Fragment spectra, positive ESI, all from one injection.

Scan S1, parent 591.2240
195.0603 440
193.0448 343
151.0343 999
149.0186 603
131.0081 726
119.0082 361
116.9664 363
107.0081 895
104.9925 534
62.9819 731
Not annotated. Collision energy 80.

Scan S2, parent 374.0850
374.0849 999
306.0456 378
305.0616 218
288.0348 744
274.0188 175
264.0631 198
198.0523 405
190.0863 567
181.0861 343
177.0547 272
Likely formula C16H17NO8 ([M+Na]+, ion C16H17NNaO8+). A better scan would help confirm this. Collision energy 30.
Annotated peaks: 177.0547 C10H9O3+; 181.0861 C10H13O3+; 190.0863 C11H12NO2+; 198.0523 C10H9NNaO2+; 264.0631 C14H11NNaO3+; 374.0849 C16H17NNaO8+ precursor

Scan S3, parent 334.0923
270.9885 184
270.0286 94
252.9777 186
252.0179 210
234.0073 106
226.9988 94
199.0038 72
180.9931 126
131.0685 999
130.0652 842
Composition C16H16NO7+; not identified further. A better scan would help confirm this. Some main peaks are unassigned, so the spectrum may be mixed. Collision energy 30.

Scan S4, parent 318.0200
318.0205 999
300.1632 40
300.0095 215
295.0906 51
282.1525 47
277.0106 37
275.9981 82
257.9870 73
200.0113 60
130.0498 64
Mass differences fit H2O to 300.0095. Collision energy 10.

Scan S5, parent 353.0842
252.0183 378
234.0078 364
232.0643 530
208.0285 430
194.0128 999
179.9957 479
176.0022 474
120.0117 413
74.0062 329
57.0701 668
Reads as calcium adduct ion (CaC14H21N2O4S+). Collision energy 40.

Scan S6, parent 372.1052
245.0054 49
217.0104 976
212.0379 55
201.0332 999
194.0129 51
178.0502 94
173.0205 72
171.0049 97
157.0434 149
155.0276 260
Ion formula probably C15H22N3O4S2+. Collision energy 40.
Annotated peaks: 155.0276 C6H7N2OS+; 157.0434 C6H9N2OS+; 171.0049 C6H7N2S2+; 173.0205 C6H9N2S2+; 178.0502 C9H8NO3+; 212.0379 C9H10NO3S+; 217.0104 C7H9N2O2S2+; 245.0054 C8H9N2O3S2+

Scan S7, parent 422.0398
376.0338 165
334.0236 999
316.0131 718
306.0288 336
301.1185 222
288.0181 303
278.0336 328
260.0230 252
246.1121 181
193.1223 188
Mass differences fit CH2O2 to 376.0338. Candidate ion formulas, none certain: C17H17N3O4PS2+ (84% of fragment height). Collision energy 20.

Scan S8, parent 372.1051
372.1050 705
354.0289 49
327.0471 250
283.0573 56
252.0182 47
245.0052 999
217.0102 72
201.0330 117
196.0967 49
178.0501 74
Ion formula probably C15H22N3O4S2+. Collision energy 15.
Annotated peaks: 178.0501 C9H8NO3+; 196.0967 C10H14NO3+; 217.0102 C7H9N2O2S2+; 245.0052 C8H9N2O3S2+; 283.0573 C12H15N2O2S2+ (loss of C3H7NO2); 327.0471 C13H15N2O4S2+ (loss of C2H7N); 372.1050 C15H22N3O4S2+ precursor

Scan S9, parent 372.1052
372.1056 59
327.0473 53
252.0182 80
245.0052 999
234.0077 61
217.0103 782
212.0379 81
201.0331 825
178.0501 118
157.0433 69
Ion formula probably C15H22N3O4S2+. Collision energy 25.
Annotated peaks: 157.0433 C6H9N2OS+; 178.0501 C9H8NO3+; 212.0379 C9H10NO3S+; 217.0103 C7H9N2O2S2+; 245.0052 C8H9N2O3S2+; 327.0473 C13H15N2O4S2+ (loss of C2H7N); 372.1056 C15H22N3O4S2+ precursor

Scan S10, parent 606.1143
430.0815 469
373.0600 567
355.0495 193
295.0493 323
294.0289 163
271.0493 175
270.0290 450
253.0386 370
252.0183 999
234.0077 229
Mass differences fit C6H8O6 to 430.0815. Candidate ion formulas, none certain: C23H30NO14P2+ (98% of fragment height). Collision energy 30.

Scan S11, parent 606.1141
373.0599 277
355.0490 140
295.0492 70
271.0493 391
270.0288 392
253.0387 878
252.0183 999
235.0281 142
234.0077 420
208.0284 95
Candidate ion formulas, none certain: C23H30NO14P2+ (100% of fragment height); C28H26NNaO11P+ (100% of fragment height). Collision energy 40.

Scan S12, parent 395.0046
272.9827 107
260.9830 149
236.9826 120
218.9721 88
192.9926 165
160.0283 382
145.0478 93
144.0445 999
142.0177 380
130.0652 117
Low-mass fragments fit 130.0652 C9H8N+. Candidate ion formulas, none certain: C11H13N2O10P2+ (88% of fragment height). Collision energy 40.

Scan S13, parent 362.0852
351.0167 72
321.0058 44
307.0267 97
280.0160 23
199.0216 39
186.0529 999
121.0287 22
Likely formula C15H17NO8 ([M+Na]+, ion C15H17NNaO8+). Class: Organooxygen compounds. A better scan would help confirm this. Collision energy 25.
Annotated peaks: 186.0529 C9H9NNaO2+

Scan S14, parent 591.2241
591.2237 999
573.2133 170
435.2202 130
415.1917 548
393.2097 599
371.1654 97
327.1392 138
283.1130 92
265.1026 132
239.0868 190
Mass differences fit H2O to 573.2133, C6H8O6 to 415.1917. Candidate ion formulas, none certain: C28H40NaO10S+ (96% of fragment height). Collision energy 40.

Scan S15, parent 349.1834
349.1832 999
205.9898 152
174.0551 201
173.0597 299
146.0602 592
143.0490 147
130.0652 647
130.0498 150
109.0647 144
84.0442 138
Ion formula probably C14H30NaO8+. This ion alone may not settle the call. Some main peaks are unassigned, so the spectrum may be mixed. Collision energy 50.

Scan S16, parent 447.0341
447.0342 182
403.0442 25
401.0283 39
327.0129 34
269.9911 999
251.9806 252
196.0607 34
Reads as inorganic or metal-containing ion. A better scan would help confirm this. Collision energy 15.

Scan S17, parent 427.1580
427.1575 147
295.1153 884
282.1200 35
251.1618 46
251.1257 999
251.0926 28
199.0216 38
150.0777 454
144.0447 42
Ion formula probably C18H28NaO10+. A better scan would help confirm this. Collision energy 20.
Annotated peaks: 251.1257 C12H20NaO4+; 251.1618 C13H24NaO3+; 295.1153 C13H20NaO6+; 427.1575 C18H28NaO10+ precursor

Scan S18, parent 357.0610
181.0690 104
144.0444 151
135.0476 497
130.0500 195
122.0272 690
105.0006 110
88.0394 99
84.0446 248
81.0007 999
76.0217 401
Likely formula C11H20N2O5S3 ([M+H]+, ion C11H21N2O5S3+). Class: Carboxylic acids and derivatives. A better scan would help confirm this. Collision energy 50.
Ranked candidates for C11H20N2O5S3 [M+H]+: CC(=O)NC(CSC(=S)NCCCCS(C)(=O)=O)C(=O)O (in silico), p=13%; none of these, p=87%
Annotated peaks: 76.0217 C2H6NS+; 81.0007 CH5O2S+; 84.0446 C4H6NO+; 88.0394 C3H6NO2+; 105.0006 C3H5O2S+; 122.0272 C3H8NO2S+; 130.0500 C5H8NO3+; 135.0476 C5H11O2S+; 144.0444 C9H6NO+; 181.0690 C10H13OS+

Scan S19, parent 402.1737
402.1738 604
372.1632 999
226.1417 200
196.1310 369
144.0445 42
Mass differences fit CH2O to 372.1632, C6H8O6 to 226.1417. Candidate ion formulas, none certain: C16H29NNaO9+ (100% of fragment height). If right, neutral C16H29NO9, [M+Na]+. Assuming C16H29NNaO9+: fragment formulas: 372.1632 C15H27NNaO8+, 226.1417 C10H21NNaO3+, 196.1310 C9H19NNaO2+, 144.0445 C9H6NO+. Collision energy 20.

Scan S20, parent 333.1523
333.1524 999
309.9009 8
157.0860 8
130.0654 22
Composition C13H26NaO8+; not identified further. This ion alone may not settle the call. Collision energy 20.

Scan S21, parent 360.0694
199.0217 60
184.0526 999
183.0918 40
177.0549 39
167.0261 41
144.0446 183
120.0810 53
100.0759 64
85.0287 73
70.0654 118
Candidate ion formulas, none certain: C21H14NO3S+ (85% of fragment height); C15H15NNaO8+ (85% of fragment height). If right, neutral C21H13NO3S, [M+H]+. Assuming C21H14NO3S+: main product ions: 199.0217 C12H7OS+, 144.0446 C9H6NO+, 85.0287 C4H5O2+. Collision energy 40.

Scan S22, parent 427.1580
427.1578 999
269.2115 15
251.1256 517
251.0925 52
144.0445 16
Likely formula C18H28O10 ([M+Na]+, ion C18H28NaO10+). Collision energy 10.
Annotated peaks: 251.0925 C13H15O5+; 251.1256 C12H20NaO4+; 427.1578 C18H28NaO10+ precursor

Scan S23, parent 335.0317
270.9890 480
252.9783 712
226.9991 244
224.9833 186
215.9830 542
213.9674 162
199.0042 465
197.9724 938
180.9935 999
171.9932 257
Reads as metal adduct ion. Collision energy 40.

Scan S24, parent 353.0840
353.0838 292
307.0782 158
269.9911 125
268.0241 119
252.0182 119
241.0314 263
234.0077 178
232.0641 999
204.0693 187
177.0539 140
Mass differences fit CH2O2 to 307.0782. Candidate ion formulas, none certain: C12H21N2O6S2+ (69% of fragment height). Collision energy 20.

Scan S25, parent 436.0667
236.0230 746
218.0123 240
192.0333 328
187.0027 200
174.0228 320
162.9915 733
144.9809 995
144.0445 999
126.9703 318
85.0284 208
Low-mass fragments fit 85.0284 C4H5O2+. Collision energy 60.

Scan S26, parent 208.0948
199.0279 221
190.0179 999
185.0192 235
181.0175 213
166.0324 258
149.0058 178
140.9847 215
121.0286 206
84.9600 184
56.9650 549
Unknown. Collision energy 40.

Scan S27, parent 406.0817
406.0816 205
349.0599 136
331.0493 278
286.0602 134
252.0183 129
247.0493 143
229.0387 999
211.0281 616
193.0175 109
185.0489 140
Reads as calcium adduct ion (CaC17H20NO8+). A better scan would help confirm this. Collision energy 25.

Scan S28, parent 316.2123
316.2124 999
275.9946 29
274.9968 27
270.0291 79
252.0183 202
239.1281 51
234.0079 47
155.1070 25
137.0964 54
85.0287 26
Composition C16H30NO5+; not identified further. A better scan would help confirm this. Collision energy 15.

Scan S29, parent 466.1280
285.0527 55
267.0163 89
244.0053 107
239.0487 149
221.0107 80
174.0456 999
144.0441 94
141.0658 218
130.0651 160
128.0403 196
Low-mass fragments fit 141.0658 C6H9N2O2+, 130.0651 C9H8N+. Collision energy 50.

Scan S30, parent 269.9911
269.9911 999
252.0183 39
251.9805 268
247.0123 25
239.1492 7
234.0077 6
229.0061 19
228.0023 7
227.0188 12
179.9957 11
Reads as inorganic or metal-containing ion. A better scan would help confirm this. Collision energy 10.

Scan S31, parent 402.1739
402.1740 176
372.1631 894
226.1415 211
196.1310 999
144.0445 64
Mass differences fit CH2O to 372.1631, C6H8O6 to 226.1415. Candidate ion formulas, none certain: C16H29NNaO9+ (96% of fragment height). If right, neutral C16H29NO9, [M+Na]+. Assuming C16H29NNaO9+: peaks explained: 372.1631 C15H27NNaO8+, 226.1415 C10H21NNaO3+, 196.1310 C9H19NNaO2+, 144.0445 C9H6NO+. Collision energy 25.

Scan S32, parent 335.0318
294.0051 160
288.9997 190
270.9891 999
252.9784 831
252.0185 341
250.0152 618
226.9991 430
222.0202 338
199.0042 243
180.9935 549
Reads as metal adduct ion. A better scan would help confirm this. Collision energy 25.

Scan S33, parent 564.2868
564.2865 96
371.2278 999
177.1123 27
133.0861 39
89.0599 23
Candidate ion formulas, none certain: C23H45ClF2N3O8+ (100% of fragment height); C22H46NO15+ (100% of fragment height). Collision energy 15.

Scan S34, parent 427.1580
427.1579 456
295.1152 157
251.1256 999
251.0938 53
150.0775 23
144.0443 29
Likely formula C18H28O10 ([M+Na]+, ion C18H28NaO10+). Collision energy 15.
Annotated peaks: 251.1256 C12H20NaO4+; 295.1152 C13H20NaO6+; 427.1579 C18H28NaO10+ precursor

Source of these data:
Species named by the depositors: Homo sapiens
Data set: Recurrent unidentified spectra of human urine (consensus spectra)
